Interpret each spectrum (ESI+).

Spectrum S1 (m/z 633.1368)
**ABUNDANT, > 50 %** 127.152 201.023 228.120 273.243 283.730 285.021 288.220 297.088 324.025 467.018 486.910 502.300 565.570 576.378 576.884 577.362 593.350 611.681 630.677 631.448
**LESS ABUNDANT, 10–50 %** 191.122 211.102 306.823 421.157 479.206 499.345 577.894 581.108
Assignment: Ion formula probably C27H30NaO16+. This scan alone may not settle the call. Much of the strong signal is not assigned to this ion. Retention time: 8.3 min.

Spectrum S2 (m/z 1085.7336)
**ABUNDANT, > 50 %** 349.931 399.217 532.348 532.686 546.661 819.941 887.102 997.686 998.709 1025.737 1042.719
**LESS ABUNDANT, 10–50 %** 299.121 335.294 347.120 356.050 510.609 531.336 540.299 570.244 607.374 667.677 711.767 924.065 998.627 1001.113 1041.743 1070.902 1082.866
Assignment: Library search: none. No confident formula. Mass differences fit HNCO to 1042.719, CO2 to 1041.743. Retention time: 8.3 min.

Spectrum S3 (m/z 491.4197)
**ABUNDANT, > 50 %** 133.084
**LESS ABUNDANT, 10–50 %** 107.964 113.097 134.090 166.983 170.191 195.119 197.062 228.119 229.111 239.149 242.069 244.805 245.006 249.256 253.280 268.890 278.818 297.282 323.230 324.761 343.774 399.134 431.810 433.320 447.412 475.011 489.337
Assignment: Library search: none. No confident formula. Small ions: 170.191 C11H24N+. Retention time: 8.6 min.

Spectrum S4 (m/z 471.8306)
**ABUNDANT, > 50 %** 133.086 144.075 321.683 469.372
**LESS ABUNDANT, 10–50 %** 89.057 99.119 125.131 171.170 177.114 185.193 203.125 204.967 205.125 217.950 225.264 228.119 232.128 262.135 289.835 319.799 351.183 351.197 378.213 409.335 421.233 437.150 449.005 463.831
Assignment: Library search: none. No confident formula. Small ions: 125.131 C9H17+, 99.119 C7H15+. Retention time: 7.8 min.

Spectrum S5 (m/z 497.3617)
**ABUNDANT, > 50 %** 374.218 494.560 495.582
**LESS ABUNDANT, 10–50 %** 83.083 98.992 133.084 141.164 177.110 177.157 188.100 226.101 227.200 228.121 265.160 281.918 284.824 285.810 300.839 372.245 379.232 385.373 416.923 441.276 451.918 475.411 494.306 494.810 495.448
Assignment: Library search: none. No confident formula. Small ions: 141.164 C10H21+. Retention time: 8.4 min.

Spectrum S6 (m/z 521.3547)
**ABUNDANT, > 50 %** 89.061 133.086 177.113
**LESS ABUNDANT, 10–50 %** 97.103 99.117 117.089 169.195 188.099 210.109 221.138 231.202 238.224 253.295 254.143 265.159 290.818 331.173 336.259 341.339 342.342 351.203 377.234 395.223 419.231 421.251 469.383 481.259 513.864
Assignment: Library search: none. No confident formula. Small ions: 169.195 C12H25+, 99.117 C7H15+, 97.103 C7H13+, 89.061 C4H9O2+. Retention time: 8.3 min.

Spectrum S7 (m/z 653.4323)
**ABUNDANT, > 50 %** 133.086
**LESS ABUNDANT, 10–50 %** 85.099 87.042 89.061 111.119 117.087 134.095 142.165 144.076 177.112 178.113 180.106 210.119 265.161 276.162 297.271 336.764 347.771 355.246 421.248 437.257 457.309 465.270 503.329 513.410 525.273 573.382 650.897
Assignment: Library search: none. No confident formula. Small ions: 89.061 C4H9O2+, 87.042 C4H7O2+. Retention time: 8.2 min.

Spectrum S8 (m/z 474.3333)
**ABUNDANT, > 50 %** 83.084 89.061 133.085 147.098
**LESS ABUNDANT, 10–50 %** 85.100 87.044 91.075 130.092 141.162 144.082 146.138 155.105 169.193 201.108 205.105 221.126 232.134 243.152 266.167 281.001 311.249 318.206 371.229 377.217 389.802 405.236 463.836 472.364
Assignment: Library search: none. No confident formula. Small ions: 169.193 C12H25+, 141.162 C10H21+, 91.075 C4H11O2+, 89.061 C4H9O2+, 87.044 C4H7O2+, 85.100 C6H13+, 83.084 C6H11+. Retention time: 7.8 min.

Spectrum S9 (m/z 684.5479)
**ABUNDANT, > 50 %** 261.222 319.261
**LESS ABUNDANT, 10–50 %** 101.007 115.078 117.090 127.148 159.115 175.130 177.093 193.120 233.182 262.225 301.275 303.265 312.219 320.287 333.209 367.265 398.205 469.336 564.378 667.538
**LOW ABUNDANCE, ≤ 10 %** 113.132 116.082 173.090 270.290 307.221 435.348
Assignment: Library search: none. No confident formula. Small ions: 127.148 C9H19+, 113.132 C8H17+. Retention time: 8.5 min.

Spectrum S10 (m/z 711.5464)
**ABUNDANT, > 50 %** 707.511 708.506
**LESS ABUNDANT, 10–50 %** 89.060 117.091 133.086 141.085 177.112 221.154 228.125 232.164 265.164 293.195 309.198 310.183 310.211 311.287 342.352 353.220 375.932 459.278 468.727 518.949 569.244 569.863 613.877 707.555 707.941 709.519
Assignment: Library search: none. No confident formula. Small ions: 89.060 C4H9O2+. Retention time: 8.5 min.

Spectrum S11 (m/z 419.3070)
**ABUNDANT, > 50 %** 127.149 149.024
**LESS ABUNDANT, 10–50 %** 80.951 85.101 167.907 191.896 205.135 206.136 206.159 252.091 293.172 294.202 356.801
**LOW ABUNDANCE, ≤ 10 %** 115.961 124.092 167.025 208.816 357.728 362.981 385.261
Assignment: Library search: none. No confident formula. Small ions: 127.149 C9H19+, 85.101 C6H13+. Retention time: 8.8 min.

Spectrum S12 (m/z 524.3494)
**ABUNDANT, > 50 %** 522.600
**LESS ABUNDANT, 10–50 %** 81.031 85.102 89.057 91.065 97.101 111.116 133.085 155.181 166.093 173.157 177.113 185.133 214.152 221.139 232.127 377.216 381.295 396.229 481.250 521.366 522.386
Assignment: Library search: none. No confident formula. Small ions: 111.116 C8H15+, 97.101 C7H13+, 85.102 C6H13+. Retention time: 8.3 min.

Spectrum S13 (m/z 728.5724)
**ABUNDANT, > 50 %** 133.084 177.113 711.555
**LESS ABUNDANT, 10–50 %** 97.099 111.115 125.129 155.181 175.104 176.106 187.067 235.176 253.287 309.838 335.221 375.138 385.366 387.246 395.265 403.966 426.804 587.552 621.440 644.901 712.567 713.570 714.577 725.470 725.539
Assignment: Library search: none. No confident formula. Mass differences fit C2H8NO4P to 587.552. Small ions: 111.115 C8H15+. Retention time: 8.5 min.

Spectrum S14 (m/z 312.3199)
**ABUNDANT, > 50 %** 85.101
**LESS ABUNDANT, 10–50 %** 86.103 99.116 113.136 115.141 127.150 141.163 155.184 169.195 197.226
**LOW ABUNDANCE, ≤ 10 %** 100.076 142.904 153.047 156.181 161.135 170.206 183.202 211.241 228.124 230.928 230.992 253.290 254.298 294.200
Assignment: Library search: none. No confident formula. Small ions: 99.116 C7H15+, 85.101 C6H13+. Retention time: 8.6 min.

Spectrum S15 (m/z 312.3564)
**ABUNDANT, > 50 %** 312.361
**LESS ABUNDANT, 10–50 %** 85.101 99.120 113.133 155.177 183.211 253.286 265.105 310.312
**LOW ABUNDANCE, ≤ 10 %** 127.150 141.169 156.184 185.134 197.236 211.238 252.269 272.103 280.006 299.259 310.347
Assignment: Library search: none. No confident formula. Small ions: 85.101 C6H13+. Retention time: 8.6 min.

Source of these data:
Instrument: maXis
Preparation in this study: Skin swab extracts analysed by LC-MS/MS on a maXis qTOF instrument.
Run type: pooled QC
Data set: skin swabs
Accession: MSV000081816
